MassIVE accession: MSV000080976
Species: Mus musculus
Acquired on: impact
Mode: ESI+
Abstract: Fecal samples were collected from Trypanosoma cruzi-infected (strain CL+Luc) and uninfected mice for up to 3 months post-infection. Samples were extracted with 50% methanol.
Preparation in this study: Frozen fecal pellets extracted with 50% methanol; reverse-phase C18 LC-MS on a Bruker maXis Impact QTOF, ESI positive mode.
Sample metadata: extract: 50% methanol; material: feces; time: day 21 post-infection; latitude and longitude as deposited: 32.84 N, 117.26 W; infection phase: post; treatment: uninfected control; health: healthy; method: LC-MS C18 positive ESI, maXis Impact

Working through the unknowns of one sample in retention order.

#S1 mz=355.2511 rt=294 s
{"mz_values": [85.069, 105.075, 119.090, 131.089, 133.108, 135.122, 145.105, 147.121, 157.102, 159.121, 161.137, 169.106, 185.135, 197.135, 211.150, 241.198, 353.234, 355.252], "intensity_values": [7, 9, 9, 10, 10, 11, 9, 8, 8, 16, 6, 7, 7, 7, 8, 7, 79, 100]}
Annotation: Ion formula C20H35O5+; adduct and structure open. A better scan would help confirm this.

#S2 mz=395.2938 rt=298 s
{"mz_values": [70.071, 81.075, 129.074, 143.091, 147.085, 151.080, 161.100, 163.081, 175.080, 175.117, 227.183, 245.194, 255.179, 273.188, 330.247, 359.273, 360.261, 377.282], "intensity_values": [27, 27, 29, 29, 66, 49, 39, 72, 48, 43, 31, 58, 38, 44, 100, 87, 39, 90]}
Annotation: Ion formula C22H39N2O4+; adduct and structure open. A better scan would help confirm this. Some main peaks are unassigned, so the spectrum may be mixed.

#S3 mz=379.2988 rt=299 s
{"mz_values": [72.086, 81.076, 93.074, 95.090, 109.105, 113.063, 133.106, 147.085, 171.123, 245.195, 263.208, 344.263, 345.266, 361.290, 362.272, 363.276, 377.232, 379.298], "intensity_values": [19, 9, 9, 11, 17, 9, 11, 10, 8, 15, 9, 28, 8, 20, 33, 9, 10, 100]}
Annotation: Ion formula C22H39N2O3+; adduct and structure open. A better scan would help confirm this.
